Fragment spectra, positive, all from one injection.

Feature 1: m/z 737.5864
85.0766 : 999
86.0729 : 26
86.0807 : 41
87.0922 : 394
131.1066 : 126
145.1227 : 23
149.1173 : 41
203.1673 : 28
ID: Fragments with one fitting formula: 87.0922 C4H11N2+, 85.0766 C4H9N2+. Candidate ion formulas, none certain: C39H81N2O10+ 0.08. Eluted at 5.9 min.

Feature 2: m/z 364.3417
83.0860 : 37
85.1018 : 152 (C6H13+)
89.0602 : 999
90.0636 : 55
97.1026 : 26
107.0706 : 65 (C4H11O3+)
109.1027 : 61
133.0860 : 283
134.0912 : 23
151.0965 : 694 (C6H15O4+)
152.1000 : 61
285.2832 : 21
347.3155 : 180 (C20H43O4+ (loss of NH3))
348.3256 : 46
ID: [M+NH4]+ of C20H42O4; a weak lead is 2-[2-(2-tetradecoxyethoxy)ethoxy]ethanol, CCCCCCCCCCCCCCOCCOCCOCCO or something close to it. Likely class: Organooxygen compounds. Eluted at 5.9 min.
Candidates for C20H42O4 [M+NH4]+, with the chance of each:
  2-[2-(2-tetradecoxyethoxy)ethoxy]ethanol, CCCCCCCCCCCCCCOCCOCCOCCO, p=0.61
  other, p=0.39

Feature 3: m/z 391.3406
85.1017 : 162 (C6H13+)
87.0445 : 37
89.0602 : 999
90.0636 : 53
97.1017 : 32
107.0706 : 71 (C4H11O3+)
133.0860 : 373
149.0233 : 470
150.0266 : 47
151.0964 : 80 (C6H15O4+)
167.0339 : 49
177.1122 : 72
195.1226 : 293 (C8H19O5+)
391.3418 : 50 (precursor)
ID: [M+H]+ of C22H46O5; probably 2-[2-[2-(2-tetradecoxyethoxy)ethoxy]ethoxy]ethanol, CCCCCCCCCCCCCCOCCOCCOCCOCCO or a near isomer. Likely class: Organooxygen compounds. Eluted at 5.8 min.
Candidates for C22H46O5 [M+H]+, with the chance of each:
  2-[2-[2-(2-tetradecoxyethoxy)ethoxy]ethoxy]ethanol, CCCCCCCCCCCCCCOCCOCCOCCOCCO, p=0.70
  other, p=0.30

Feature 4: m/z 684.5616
89.0602 : 141
91.0758 : 61 (C4H11O2+)
103.0757 : 42 (C5H11O2+)
109.1015 : 62 (C8H13+)
127.1119 : 45 (C8H15O+)
143.1067 : 137 (C8H15O2+)
145.1223 : 999 (C8H17O2+)
146.1256 : 90
163.1328 : 292 (C8H19O3+)
217.1796 : 228 (C12H25O3+)
235.1901 : 146 (C12H27O4+)
289.2371 : 108 (C16H33O4+)
307.2474 : 90 (C16H35O5+)
361.2942 : 42 (C20H41O5+)
ID: Best ion formula, uncertain: C36H78NO10+. Eluted at 6.0 min.
Candidates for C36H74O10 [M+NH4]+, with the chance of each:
  OCCCCOCCCCOCCCCOCCCCOCCCCOCCCCOCCCCOCCCCOCCCCO, p=0.22
  other, p=0.78

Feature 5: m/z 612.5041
89.0602 : 164
91.0758 : 70 (C4H11O2+)
103.0757 : 46 (C5H11O2+)
109.1015 : 55 (C8H13+)
127.1117 : 47 (C8H15O+)
143.1066 : 140 (C8H15O2+)
145.1223 : 999 (C8H17O2+)
146.1256 : 82
163.1328 : 304 (C8H19O3+)
217.1797 : 232 (C12H25O3+)
218.1831 : 39
235.1902 : 147 (C12H27O4+)
289.2370 : 100 (C16H33O4+)
307.2475 : 98 (C16H35O5+)
ID: Ion C32H70NO9+, likely [M+NH4]+ of C32H66O9; structure open. Eluted at 5.8 min.
Candidates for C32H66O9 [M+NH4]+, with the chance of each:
  CCC(O)COC(CC)COC(CC)COC(CC)COC(CC)COC(CC)COC(CC)COC(CC)CO, p=0.10
  OCCCCOCCCCOCCCCOCCCCOCCCCOCCCCOCCCCOCCCCO, p=0.07
  other, p=0.83

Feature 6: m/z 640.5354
89.0602 : 326
91.0759 : 67 (C4H11O2+)
109.1016 : 78 (C8H13+)
115.0756 : 123 (C6H11O2+)
133.0860 : 139
143.1066 : 148 (C8H15O2+)
145.1223 : 999 (C8H17O2+)
146.1257 : 104
163.1327 : 281 (C8H19O3+)
217.1796 : 250 (C12H25O3+)
235.1903 : 143 (C12H27O4+)
289.2373 : 101 (C16H33O4+)
307.2474 : 117 (C16H35O5+)
447.3464 : 90
ID: Best ion formula, uncertain: C34H74NO9+. Eluted at 5.8 min.

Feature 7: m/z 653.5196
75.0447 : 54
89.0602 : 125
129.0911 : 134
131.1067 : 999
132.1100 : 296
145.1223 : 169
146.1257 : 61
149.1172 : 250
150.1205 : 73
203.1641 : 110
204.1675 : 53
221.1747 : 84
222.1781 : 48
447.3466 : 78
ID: Fragments with one fitting formula: 149.1172 C7H17O3+, 131.1067 C7H15O2+, 129.0911 C7H13O2+, 89.0602 C4H9O2+, 75.0447 C3H7O2+. Candidate ion formulas, none certain: C35H73O10+ 0.18. Eluted at 5.8 min.

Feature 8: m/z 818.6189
83.0861 : 42 (C6H11+)
85.1018 : 163 (C6H13+)
87.0446 : 124 (C4H7O2+)
89.0602 : 999 (C4H9O2+)
90.0635 : 50
97.1016 : 61 (C7H13+)
111.1170 : 34
117.0913 : 87 (C6H13O2+)
131.0704 : 35
133.0860 : 515 (C6H13O3+)
177.1121 : 192 (C8H17O4+)
221.1380 : 37
299.2942 : 40
818.6195 : 31 (precursor)
ID: [M+NH4]+ of C41H84O14; a weak lead is CCCCCCCCCCCCCCCOCCOCCOCCOCCOCCOCCOCCOCCOCCOCCOCCOCCOCCO or something close to it. Eluted at 5.8 min.
Candidates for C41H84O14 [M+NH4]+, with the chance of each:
  CCCCCCCCCCCCCCCOCCOCCOCCOCCOCCOCCOCCOCCOCCOCCOCCOCCOCCO, p=0.50
  other, p=0.50

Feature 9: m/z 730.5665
83.0861 : 46 (C6H11+)
85.1017 : 167 (C6H13+)
87.0446 : 101 (C4H7O2+)
89.0602 : 999 (C4H9O2+)
90.0635 : 45
97.1016 : 49 (C7H13+)
117.0912 : 85 (C6H13O2+)
133.0860 : 552 (C6H13O3+)
134.0893 : 38
177.1120 : 200 (C8H17O4+)
221.1380 : 37
299.2938 : 44 (C19H39O2+)
447.3458 : 32
730.5671 : 37 (precursor)
ID: [M+NH4]+ of C37H76O12; a weak lead is CCCCCCCCCCCCCCCOCCOCCOCCOCCOCCOCCOCCOCCOCCOCCOCCO or something close to it. Likely class: Organooxygen compounds. Eluted at 5.9 min.
Candidates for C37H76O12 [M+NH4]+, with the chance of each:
  CCCCCCCCCCCCCCCOCCOCCOCCOCCOCCOCCOCCOCCOCCOCCOCCO, p=0.41
  other, p=0.59

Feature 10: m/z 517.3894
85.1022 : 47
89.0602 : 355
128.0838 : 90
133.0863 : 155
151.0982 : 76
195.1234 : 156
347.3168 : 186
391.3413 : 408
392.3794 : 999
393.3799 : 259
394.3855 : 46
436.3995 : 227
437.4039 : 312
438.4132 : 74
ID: Fragments with one fitting formula: 133.0863 C6H13O3+, 89.0602 C4H9O2+. Eluted at 6.0 min.

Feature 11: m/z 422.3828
85.1017 : 170 (C6H13+)
89.0602 : 999
90.0635 : 44
97.1017 : 33
107.0706 : 84 (C4H11O3+)
133.0860 : 433
134.0895 : 35
151.0965 : 75 (C6H15O4+)
177.1147 : 97
180.9896 : 41
195.1226 : 445 (C8H19O5+)
196.1262 : 42
405.3574 : 210 (C23H49O5+ (loss of NH3))
406.3601 : 83
ID: [M+NH4]+ of C23H48O5; a weak lead is 2-[2-[2-(2-pentadecoxyethoxy)ethoxy]ethoxy]ethanol, CCCCCCCCCCCCCCCOCCOCCOCCOCCO or something close to it. Likely class: Organooxygen compounds. Eluted at 5.9 min.
Candidates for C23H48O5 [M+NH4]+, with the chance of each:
  2-[2-[2-(2-pentadecoxyethoxy)ethoxy]ethoxy]ethanol, CCCCCCCCCCCCCCCOCCOCCOCCOCCO, p=0.53
  other, p=0.47

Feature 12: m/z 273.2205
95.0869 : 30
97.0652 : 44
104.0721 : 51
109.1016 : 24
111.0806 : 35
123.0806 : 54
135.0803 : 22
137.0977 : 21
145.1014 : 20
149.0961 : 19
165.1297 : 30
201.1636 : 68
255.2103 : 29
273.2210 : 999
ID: Ion C19H29O+, likely [M+H]+ of C19H28O; structure open. Eluted at 5.8 min.

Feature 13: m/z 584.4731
83.0860 : 51 (C6H11+)
85.1018 : 168 (C6H13+)
87.0446 : 50 (C4H7O2+)
89.0602 : 999 (C4H9O2+)
90.0636 : 83
97.1027 : 43
117.0912 : 60 (C6H13O2+)
133.0860 : 600 (C6H13O3+)
134.0893 : 87
177.1121 : 204 (C8H17O4+)
285.2787 : 65 (C18H37O2+)
371.2267 : 72 (C16H35O9+)
567.4462 : 71 (C30H63O9+ (loss of NH3))
568.4492 : 76
ID: [M+NH4]+ of C30H62O9; a weak lead is CCCCCCCCCCCCCCOCCOCCOCCOCCOCCOCCOCCOCCO or something close to it. Likely class: Organooxygen compounds. Eluted at 5.8 min.
Candidates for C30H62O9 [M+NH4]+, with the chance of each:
  CCCCCCCCCCCCCCOCCOCCOCCOCCOCCOCCOCCOCCO, p=0.64
  other, p=0.36

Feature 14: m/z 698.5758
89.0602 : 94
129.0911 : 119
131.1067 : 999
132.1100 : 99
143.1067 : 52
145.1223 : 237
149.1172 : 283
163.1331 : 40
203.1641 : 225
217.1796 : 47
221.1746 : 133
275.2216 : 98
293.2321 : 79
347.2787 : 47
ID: Fragments with one fitting formula: 149.1172 C7H17O3+, 131.1067 C7H15O2+, 129.0911 C7H13O2+, 89.0602 C4H9O2+. Candidate ion formulas, none certain: C41H80NO5S+ 0.32. Eluted at 5.8 min.

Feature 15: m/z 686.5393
83.0861 : 37
85.1017 : 164 (C6H13+)
87.0446 : 75 (C4H7O2+)
89.0602 : 999 (C4H9O2+)
90.0634 : 41
97.1016 : 52 (C7H13+)
117.0913 : 73 (C6H13O2+)
133.0860 : 549 (C6H13O3+)
134.0893 : 36
177.1121 : 191 (C8H17O4+)
221.1383 : 33
299.2941 : 49 (C19H39O2+)
447.3466 : 34
669.5151 : 38
ID: [M+NH4]+ of C35H72O11; a weak lead is CCCCCCCCCCCCCCCOCCOCCOCCOCCOCCOCCOCCOCCOCCOCCO or something close to it. Likely class: Organooxygen compounds. Eluted at 5.9 min.
Candidates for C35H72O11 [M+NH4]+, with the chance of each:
  CCCCCCCCCCCCCCCOCCOCCOCCOCCOCCOCCOCCOCCOCCOCCO, p=0.63
  other, p=0.37

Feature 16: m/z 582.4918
83.0868 : 65
85.1018 : 188 (C6H13+)
87.0446 : 999 (C4H7O2+)
89.0602 : 930
110.0716 : 149
112.0872 : 475
131.1084 : 266
133.0860 : 570
145.1239 : 64
177.1147 : 204
327.2069 : 72
457.3499 : 254
458.3600 : 89
582.5003 : 119 (precursor)
ID: Best ion formula, uncertain: C31H68NO8+. This scan alone may not settle the call. Eluted at 5.9 min.

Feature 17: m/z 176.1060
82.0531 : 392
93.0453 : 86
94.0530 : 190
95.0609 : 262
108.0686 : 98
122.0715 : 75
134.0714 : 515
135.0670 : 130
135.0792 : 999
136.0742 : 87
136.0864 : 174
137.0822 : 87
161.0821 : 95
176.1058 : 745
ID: Best ion formula, uncertain: C11H14NO+. This spectrum alone may not be enough to confirm it. Eluted at 5.9 min.

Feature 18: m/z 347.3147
83.0867 : 41
85.1026 : 159
87.0453 : 36
89.0602 : 999
90.0644 : 34
91.9257 : 38
93.0711 : 28
95.0867 : 46
107.0709 : 52 (C4H11O3+)
109.1024 : 39
131.1081 : 81
133.0877 : 190
151.0984 : 342
172.1169 : 29
ID: Ion C20H43O4+, likely [M+H]+ of C20H42O4; structure open. Likely class: Organooxygen compounds. This scan alone may not settle the call. Eluted at 5.8 min.
Candidates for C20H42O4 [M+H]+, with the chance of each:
  2-[2-(2-tetradecoxyethoxy)ethoxy]ethanol, CCCCCCCCCCCCCCOCCOCCOCCO, p=0.14
  CCCCCCCCCCCCOCCOCC(C)OCC(C)O (in silico), p=0.05
  other, p=0.81

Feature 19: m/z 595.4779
89.0602 : 246
91.0758 : 74 (C4H11O2+)
97.1016 : 40 (C7H13+)
103.0757 : 52 (C5H11O2+)
109.1014 : 76 (C8H13+)
127.1118 : 57 (C8H15O+)
143.1066 : 156 (C8H15O2+)
145.1222 : 999 (C8H17O2+)
146.1256 : 91
163.1328 : 251 (C8H19O3+)
217.1795 : 137 (C12H25O3+)
235.1902 : 101 (C12H27O4+)
307.2480 : 65 (C16H35O5+)
447.3459 : 61
ID: Ion C32H67O9+, likely [M+H]+ of C32H66O9; structure open. Likely class: Organooxygen compounds. Eluted at 5.8 min.

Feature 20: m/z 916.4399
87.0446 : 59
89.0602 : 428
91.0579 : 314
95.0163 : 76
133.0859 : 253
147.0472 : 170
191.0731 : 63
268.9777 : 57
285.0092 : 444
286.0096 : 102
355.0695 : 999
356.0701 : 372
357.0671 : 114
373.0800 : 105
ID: Fragments with one fitting formula: 89.0602 C4H9O2+, 87.0446 C4H7O2+. Eluted at 5.8 min.

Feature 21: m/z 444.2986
83.0860 : 26
85.1017 : 145 (C6H13+)
89.0602 : 999 (C4H9O2+)
90.0635 : 49
97.1016 : 28
107.0706 : 60 (C4H11O3+)
133.0860 : 330 (C6H13O3+)
134.0894 : 23
151.0964 : 925 (C6H15O4+)
152.0998 : 69
285.2785 : 30
347.3153 : 674 (C20H43O4+ (loss of H3NO3S))
348.3186 : 184
ID: [M+NH4]+ of C20H42O7S; probably 2-[2-(2-tetradecoxyethoxy)ethoxy]ethyl hydrogen sulfate, CCCCCCCCCCCCCCOCCOCCOCCOS(=O)(=O)O or a near isomer. Likely class: Organic sulfuric acids and derivatives. Eluted at 5.9 min.
Candidates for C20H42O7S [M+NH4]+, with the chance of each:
  2-[2-(2-tetradecoxyethoxy)ethoxy]ethyl hydrogen sulfate, CCCCCCCCCCCCCCOCCOCCOCCOS(=O)(=O)O, p=0.72
  other, p=0.28

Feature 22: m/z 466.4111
83.0861 : 30
85.1017 : 156 (C6H13+)
89.0602 : 999
90.0635 : 46
97.1018 : 31
133.0860 : 578
134.0893 : 38
151.0965 : 48 (C6H15O4+)
177.1120 : 113
195.1226 : 41 (C8H19O5+)
239.1487 : 347 (C10H23O6+)
240.1522 : 34
449.3836 : 174 (C25H53O6+ (loss of NH3))
450.3880 : 62
ID: [M+NH4]+ of C25H52O6; a weak lead is CCCCCCCCCCCCCCCOCCOCCOCCOCCOCCO or something close to it. Likely class: Organooxygen compounds. Eluted at 5.9 min.
Candidates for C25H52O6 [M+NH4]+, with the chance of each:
  CCCCCCCCCCCCCCCOCCOCCOCCOCCOCCO, p=0.54
  other, p=0.46

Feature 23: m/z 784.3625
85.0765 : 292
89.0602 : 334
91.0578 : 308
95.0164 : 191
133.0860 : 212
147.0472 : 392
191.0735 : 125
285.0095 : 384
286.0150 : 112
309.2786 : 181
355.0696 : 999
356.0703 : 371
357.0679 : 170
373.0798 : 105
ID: Fragments with one fitting formula: 133.0860 C6H13O3+, 89.0602 C4H9O2+, 85.0765 C4H9N2+. Eluted at 5.8 min.

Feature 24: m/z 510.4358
83.0861 : 32
85.1017 : 155 (C6H13+)
89.0602 : 999
90.0635 : 49
97.1017 : 41 (C7H13+)
133.0860 : 556
134.0893 : 38
177.1121 : 167
239.1490 : 33
283.1749 : 205 (C12H27O7+)
284.1779 : 36
299.2943 : 46
493.4093 : 123 (C27H57O7+ (loss of NH3))
494.4121 : 56
ID: [M+NH4]+ of C27H56O7; a weak lead is CCCCCCCCCCCCCCCOCCOCCOCCOCCOCCOCCO or something close to it. Likely class: Organooxygen compounds. Eluted at 5.9 min.
Candidates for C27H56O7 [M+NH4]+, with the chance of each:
  CCCCCCCCCCCCCCCOCCOCCOCCOCCOCCOCCO, p=0.51
  other, p=0.49

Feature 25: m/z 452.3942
85.1017 : 175 (C6H13+)
89.0602 : 999
90.0635 : 50
97.1016 : 36
133.0860 : 572
134.0893 : 40
151.0964 : 49 (C6H15O4+)
177.1121 : 105
195.1224 : 35
239.1487 : 261 (C10H23O6+)
240.1521 : 34
285.2784 : 32
435.3676 : 194 (C24H51O6+ (loss of NH3))
436.3712 : 72
ID: [M+NH4]+ of C24H50O6; a weak lead is CCCCCCCCCCCCCCOCCOCCOCCOCCOCCO or something close to it. Likely class: Organooxygen compounds. Eluted at 5.8 min.
Candidates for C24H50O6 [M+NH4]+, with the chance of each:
  CCCCCCCCCCCCCCOCCOCCOCCOCCOCCO, p=0.55
  other, p=0.45

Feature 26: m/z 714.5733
87.0445 : 97 (C4H7O2+)
89.0602 : 201
129.0910 : 129 (C7H13O2+)
131.1067 : 999 (C7H15O2+)
132.1118 : 82
133.0859 : 84
143.1085 : 49
145.1223 : 195 (C8H17O2+)
149.1172 : 258 (C7H17O3+)
203.1641 : 233 (C11H23O3+)
221.1744 : 141 (C11H25O4+)
275.2214 : 105 (C15H31O4+)
293.2321 : 82 (C15H33O5+)
447.3458 : 83
ID: Ion C37H80NO11+, likely [M+NH4]+ of C37H76O11; structure open. This scan alone may not settle the call. Eluted at 5.9 min.
Candidates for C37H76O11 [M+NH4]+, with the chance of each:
  CCCCCCCCCCCCCCCCCOCCOCCOCCOCCOCCOCCOCCOCCOCCOCCO, p=0.31
  CCCCCCCCCCCCCCCOCCOCCOCCOCCOCCOCCOCCOCCOCCOCCOCC, p=0.06
  other, p=0.63

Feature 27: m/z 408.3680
83.0861 : 25
85.1017 : 164 (C6H13+)
89.0602 : 999
90.0635 : 51
97.1016 : 30
107.0706 : 83 (C4H11O3+)
133.0859 : 454
134.0892 : 37
151.0964 : 71 (C6H15O4+)
177.1120 : 107
195.1226 : 508 (C8H19O5+)
196.1259 : 50
391.3414 : 294 (C22H47O5+ (loss of NH3))
392.3447 : 95
ID: [M+NH4]+ of C22H46O5; a weak lead is 2-[2-[2-(2-tetradecoxyethoxy)ethoxy]ethoxy]ethanol, CCCCCCCCCCCCCCOCCOCCOCCOCCO or something close to it. Likely class: Organooxygen compounds. Eluted at 5.8 min.
Candidates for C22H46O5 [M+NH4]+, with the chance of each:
  2-[2-[2-(2-tetradecoxyethoxy)ethoxy]ethoxy]ethanol, CCCCCCCCCCCCCCOCCOCCOCCOCCO, p=0.69
  other, p=0.31

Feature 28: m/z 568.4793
85.1017 : 185 (C6H13+)
87.0446 : 286 (C4H7O2+)
89.0602 : 999
97.1016 : 52 (C7H13+)
101.0603 : 51 (C5H9O2+)
117.0927 : 89
133.0860 : 639
177.1121 : 225
221.1381 : 48
327.2015 : 99 (C14H31O8+)
523.4202 : 117 (C28H59O8+ (loss of C2H7N))
524.4233 : 55
553.4304 : 66
568.4792 : 203 (precursor)
ID: [M+NH4]+ of C30H62O8; a weak lead is CCCCCCCCCCCCCCCCOCCOCCOCCOCCOCCOCCOCCO or something close to it. Likely class: Organooxygen compounds. Eluted at 5.8 min.
Candidates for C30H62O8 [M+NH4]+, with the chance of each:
  CCCCCCCCCCCCCCCCOCCOCCOCCOCCOCCOCCOCCO, p=0.67
  other, p=0.33

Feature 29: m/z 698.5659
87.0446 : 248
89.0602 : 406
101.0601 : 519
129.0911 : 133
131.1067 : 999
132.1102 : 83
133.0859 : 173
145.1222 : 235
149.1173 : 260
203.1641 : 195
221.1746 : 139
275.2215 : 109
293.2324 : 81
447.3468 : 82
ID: Fragments with one fitting formula: 149.1173 C7H17O3+, 131.1067 C7H15O2+, 129.0911 C7H13O2+, 101.0601 C5H9O2+, 89.0602 C4H9O2+, 87.0446 C4H7O2+. Eluted at 6.0 min.

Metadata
Listed for the study as a whole: Homo sapiens, environmental samples
MS platform: Orbitrap (Q-Exactive)
Preparation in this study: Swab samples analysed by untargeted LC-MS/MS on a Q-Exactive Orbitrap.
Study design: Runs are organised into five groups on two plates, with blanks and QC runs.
Material: swab
